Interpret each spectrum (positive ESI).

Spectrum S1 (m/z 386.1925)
strong (>30%): 72.0815 [C4H10N+] 84.0450 [C4H6NO+] 86.0970 [C5H12N+] 115.0393 [C5H7O3+] 116.0709 [C5H10NO2+] 130.0501 [C5H8NO3+] 147.0765 [C5H11N2O3+] 154.0863 [C8H12NO2+] 182.0813 [C9H12NO3+] 214.1074 [C10H16NO4+ loss of C7H12N2O3]
Call: Ion formula probably C17H28N3O7+. (p = 0.56). RT 536 s.

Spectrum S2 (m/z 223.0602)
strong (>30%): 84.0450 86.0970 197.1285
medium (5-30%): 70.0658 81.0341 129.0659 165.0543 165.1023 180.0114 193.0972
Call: Small ions: 129.0659 C5H9N2O2+, 84.0450 C4H6NO+, 81.0341 C5H5O+. Formula: undetermined. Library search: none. RT 528 s.

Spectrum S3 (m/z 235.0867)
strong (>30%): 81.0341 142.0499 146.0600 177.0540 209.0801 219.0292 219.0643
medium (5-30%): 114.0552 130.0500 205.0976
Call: Small ions: 142.0499 C6H8NO3+, 130.0500 C5H8NO3+, 114.0552 C5H8NO2+, 81.0341 C5H5O+. Formula: undetermined. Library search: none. RT 522 s.

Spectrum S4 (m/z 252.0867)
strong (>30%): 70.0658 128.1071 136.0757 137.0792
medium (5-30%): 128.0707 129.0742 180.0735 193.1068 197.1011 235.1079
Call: Ion formula probably C12H14NO5+. Much of the strong signal is not assigned to this ion. RT 532 s.

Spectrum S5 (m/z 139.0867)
strong (>30%): 109.0763 [C6H9N2+ loss of CH2O] 111.0079 121.0761 [C7H9N2+ loss of H2O] 139.0864 [precursor]
medium (5-30%): 70.0657 [C4H8N+ loss of C3H3NO] 96.0686 129.0182
weak (<5%): 94.0655 108.0684 111.0555
Call: C7H11N2O+; most likely C7H10N2O as [M+H]+. No structure assigned. (p = 0.89). RT 453 s.
Structure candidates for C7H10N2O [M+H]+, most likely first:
  2-(3-methylpyrazin-2-yl)ethanol, Cc1nccnc1CCO 30%
  2-(6-methylpyrazin-2-yl)ethanol, Cc1cncc(CCO)n1 21%
  2-(5-methylpyrazin-2-yl)ethanol, Cc1cnc(CCO)cn1 5%
  3-(2-methyl-1H-imidazol-5-yl)prop-2-en-1-ol, Cc1ncc(C=CCO)[nH]1 3%
  other 41%

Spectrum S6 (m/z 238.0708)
strong (>30%): 152.0706 [C8H10NO2+ loss of C3H2O3] 153.0658 180.0654 [C9H10NO3+ loss of C2H2O2] 194.0809 [C10H12NO3+ loss of CO2] 199.0569 222.0756
medium (5-30%): 97.0288 [C5H5O2+ loss of C6H7NO3] 166.0498 [C8H8NO3+ loss of C3H4O2] 208.0602 [C10H10NO4+ loss of CH2O] 212.0914
Call: Ion formula probably C11H12NO5+. (p = 0.61). RT 479 s.

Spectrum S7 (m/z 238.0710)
strong (>30%): 162.0547 [C9H8NO2+ loss of C2H4O3] 180.0660 [C9H10NO3+ loss of C2H2O2] 180.0814 181.0885 194.0970 222.0922
medium (5-30%): 146.0600 [C9H8NO+ loss of C2H4O4] 152.0708 [C8H10NO2+ loss of C3H2O3] 176.0707 [C10H10NO2+ loss of CH2O3] 208.0601 [C10H10NO4+ loss of CH2O]
Call: C11H12NO5+; most likely C11H11NO5 as [M+H]+. No structure assigned. (p = 0.79). RT 504 s.

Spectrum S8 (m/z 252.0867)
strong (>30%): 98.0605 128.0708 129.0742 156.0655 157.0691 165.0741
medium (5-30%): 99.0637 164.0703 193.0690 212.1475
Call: Ion formula probably C12H14NO5+. This ion alone may not settle the call. RT 525 s.

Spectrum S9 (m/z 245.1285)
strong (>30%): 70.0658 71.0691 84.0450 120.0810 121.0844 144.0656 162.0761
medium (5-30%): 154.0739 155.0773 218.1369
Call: Likely cyclo(L-Phe-D-Pro), O=C1NC(Cc2ccccc2)C(=O)N2CCCC12 or a close isomer (C14H16N2O2, [M+H]+). Much of the strong signal is not assigned to this ion. RT 524 s.

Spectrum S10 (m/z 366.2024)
strong (>30%): 86.0970 [C5H12N+] 87.0558 [C3H7N2O+] 120.0810 [C8H10N+] 121.0844 173.1285 [C8H17N2O2+ loss of C10H11NO3] 174.1321 207.1128 [C11H15N2O2+ loss of C7H13NO3] 208.1163
medium (5-30%): 87.1003 162.0913 [C10H12NO+]
Call: The ion is C18H28N3O5+. (p = 1.00). RT 488 s.

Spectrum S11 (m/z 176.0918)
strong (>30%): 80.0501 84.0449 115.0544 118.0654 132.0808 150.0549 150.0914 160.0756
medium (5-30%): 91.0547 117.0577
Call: C7H14NO4+; most likely C7H13NO4 as [M+H]+. No structure assigned. Much of the strong signal is not assigned to this ion. RT 468 s.

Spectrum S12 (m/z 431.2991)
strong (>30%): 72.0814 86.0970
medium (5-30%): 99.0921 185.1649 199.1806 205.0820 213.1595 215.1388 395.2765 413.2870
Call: Small ions: 99.0921 C5H11N2+, 86.0970 C5H12N+. Formula: undetermined. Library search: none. RT 465 s.

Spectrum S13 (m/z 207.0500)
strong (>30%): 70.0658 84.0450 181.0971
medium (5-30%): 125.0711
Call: Small ions: 84.0450 C4H6NO+. Formula: undetermined. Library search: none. RT 431 s.

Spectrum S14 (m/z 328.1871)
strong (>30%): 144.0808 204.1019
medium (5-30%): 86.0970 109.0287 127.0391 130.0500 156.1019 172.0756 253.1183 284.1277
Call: Small ions: 156.1019 C8H14NO2+, 144.0808 C10H10N+, 130.0500 C5H8NO3+, 127.0391 C6H7O3+, 109.0287 C6H5O2+, 86.0970 C5H12N+. Tentative formulas, best first: C15H26N3O5+, score 0.19. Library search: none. RT 541 s.

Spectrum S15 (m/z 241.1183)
strong (>30%): 70.0658 [C4H8N+ loss of C7H9NO4] 72.0814 [C4H10N+ loss of C7H7NO4] 84.0449 [C4H6NO+ loss of C7H11NO3] 86.0969 [C5H12N+ loss of C6H5NO4] 130.0863 [C6H12NO2+ loss of C5H5NO2] 183.1130 [C9H15N2O2+ loss of C2H2O2]
medium (5-30%): 138.0913 [C8H12NO+ loss of C3H5NO3] 155.1178 [C8H15N2O+ loss of C3H2O3] 211.1099
weak (<5%): 71.0691
Call: C11H17N2O4+; most likely C11H16N2O4 as [M+H]+. No structure assigned. (p = 0.82). RT 482 s.

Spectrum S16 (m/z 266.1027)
strong (>30%): 110.0603 [C6H8NO+ loss of C7H8O4] 134.0601 [C8H8NO+ loss of C5H8O4] 136.0393 [C7H6NO2+ loss of C6H10O3] 204.0655 [C11H10NO3+ loss of C2H6O2] 220.0605 [C11H10NO4+ loss of C2H6O] 220.1329 230.0448 248.0551 248.0915 [C13H14NO4+ loss of H2O] 266.1022 [precursor]
Call: Ion formula probably C13H16NO5+. A better scan would help confirm this. (p = 0.75). RT 483 s.

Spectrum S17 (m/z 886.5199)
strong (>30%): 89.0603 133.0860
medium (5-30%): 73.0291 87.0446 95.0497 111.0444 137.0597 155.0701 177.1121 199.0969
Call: Small ions: 133.0860 C6H13O3+, 111.0444 C6H7O2+, 95.0497 C6H7O+, 89.0603 C4H9O2+, 87.0446 C4H7O2+. Formula: undetermined. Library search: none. RT 508 s.

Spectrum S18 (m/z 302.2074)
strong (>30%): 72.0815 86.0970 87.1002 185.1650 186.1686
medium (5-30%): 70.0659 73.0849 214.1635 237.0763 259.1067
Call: C14H28N3O4+; most likely C14H27N3O4 as [M+H]+. No structure assigned. RT 439 s.

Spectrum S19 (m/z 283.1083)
strong (>30%): 89.0602 133.0860 219.1104 283.1078 [precursor]
medium (5-30%): 70.0658 [C4H8N+] 120.0811 [C8H10N+ loss of C8H5NO3] 126.0551 [C6H8NO2+ loss of C10H7NO] 177.1125
weak (<5%): 211.0866 [C13H11N2O+ loss of C3H4O2] 255.1138 [C15H15N2O2+ loss of CO]
Call: C16H15N2O3+; most likely C16H14N2O3 as [M+H]+. No structure assigned. A better scan would help confirm this. (p = 0.80). RT 478 s.

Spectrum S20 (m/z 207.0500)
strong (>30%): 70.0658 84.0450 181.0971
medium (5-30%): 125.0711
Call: Small ions: 84.0450 C4H6NO+. Formula: undetermined. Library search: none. RT 428 s.

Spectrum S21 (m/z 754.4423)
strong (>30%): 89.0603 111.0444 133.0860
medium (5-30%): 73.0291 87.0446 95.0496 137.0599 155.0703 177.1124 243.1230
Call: Small ions: 155.0703 C8H11O3+, 137.0599 C8H9O2+, 133.0860 C6H13O3+, 111.0444 C6H7O2+, 95.0496 C6H7O+, 89.0603 C4H9O2+, 87.0446 C4H7O2+. Tentative formulas, best first: C32H68NO18+, score 0.27; C36H70NO11P2+, score 0.16. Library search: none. RT 499 s.

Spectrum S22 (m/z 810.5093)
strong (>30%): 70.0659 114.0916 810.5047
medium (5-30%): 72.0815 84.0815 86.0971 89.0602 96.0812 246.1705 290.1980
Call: Small ions: 114.0916 C6H12NO+, 96.0812 C6H10N+, 89.0602 C4H9O2+. Formula: undetermined. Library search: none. RT 481 s.

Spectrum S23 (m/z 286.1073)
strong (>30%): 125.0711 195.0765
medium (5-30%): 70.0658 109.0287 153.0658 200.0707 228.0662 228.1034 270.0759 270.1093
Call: Ion formula probably C16H16NO4+. Much of the strong signal is not assigned to this ion. RT 530 s.

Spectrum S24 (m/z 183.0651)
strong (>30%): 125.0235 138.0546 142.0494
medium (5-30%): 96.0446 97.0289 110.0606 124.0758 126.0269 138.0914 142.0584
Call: C9H11O4+; most likely C9H10O4 as [M+H]+. No structure assigned. Much of the strong signal is not assigned to this ion. RT 449 s.

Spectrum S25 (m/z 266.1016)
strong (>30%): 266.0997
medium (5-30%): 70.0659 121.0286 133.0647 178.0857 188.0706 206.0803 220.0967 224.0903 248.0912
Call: Losses from the precursor: H2O to 248.0912, CH2O2 to 220.0967, C2H4O2 to 206.0803. Small ions: 133.0647 C9H9O+. Formula: undetermined. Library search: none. RT 496 s.

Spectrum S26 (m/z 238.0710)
strong (>30%): 141.0158 152.0706 [C8H10NO2+ loss of C3H2O3] 180.0655 [C9H10NO3+ loss of C2H2O2] 212.0912 222.0759
medium (5-30%): 124.0758 [C7H10NO+ loss of C4H2O4] 166.0865 [C9H12NO2+ loss of C2O3] 194.1177 204.0654 208.0797
Call: C11H12NO5+; most likely C11H11NO5 as [M+H]+. No structure assigned. (p = 0.82). RT 518 s.

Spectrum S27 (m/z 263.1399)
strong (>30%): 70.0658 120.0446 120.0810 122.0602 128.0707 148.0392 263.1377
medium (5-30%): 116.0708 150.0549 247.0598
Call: Small ions: 150.0549 C8H8NO2+, 148.0392 C8H6NO2+, 128.0707 C6H10NO2+, 122.0602 C7H8NO+, 120.0810 C8H10N+, 116.0708 C5H10NO2+. Formula: undetermined. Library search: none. RT 546 s.

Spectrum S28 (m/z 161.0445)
strong (>30%): 72.0815 101.0237 [C4H5O3+ loss of C2H4O2] 119.0341 [C4H7O4+ loss of C2H2O] 143.0340 [C6H7O4+ loss of H2O]
medium (5-30%): 73.0291 [C3H5O2+ loss of C3H4O3] 87.0082 [C3H3O3+ loss of C3H6O2] 105.0703 115.0545 118.0865 129.0184 [C5H5O4+ loss of CH4O]
Call: C6H9O5+; most likely C6H8O5 as [M+H]+. No structure assigned. (p = 0.89). RT 426 s.

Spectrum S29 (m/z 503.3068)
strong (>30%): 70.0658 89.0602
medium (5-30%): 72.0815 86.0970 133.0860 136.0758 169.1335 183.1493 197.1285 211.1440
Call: Small ions: 169.1335 C9H17N2O+, 136.0758 C8H10NO+, 133.0860 C6H13O3+, 89.0602 C4H9O2+, 86.0970 C5H12N+. Formula: undetermined. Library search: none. RT 500 s.

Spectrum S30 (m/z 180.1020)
strong (>30%): 70.0658 [C4H8N+ loss of C6H6O2] 84.0450 [C4H6NO+ loss of C6H8O] 153.0549
medium (5-30%): 79.0549 [C6H7+ loss of C4H7NO2] 107.0496 [C7H7O+ loss of C3H7NO] 121.0841 125.0712 135.0444 [C8H7O2+ loss of C2H7N] 153.1021 163.0390
Call: C10H14NO2+; most likely C10H13NO2 as [M+H]+. No structure assigned. (p = 0.83). RT 442 s.

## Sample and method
MS platform: Q Exactive
Run type: medium control
Extract: methanol
Dataset: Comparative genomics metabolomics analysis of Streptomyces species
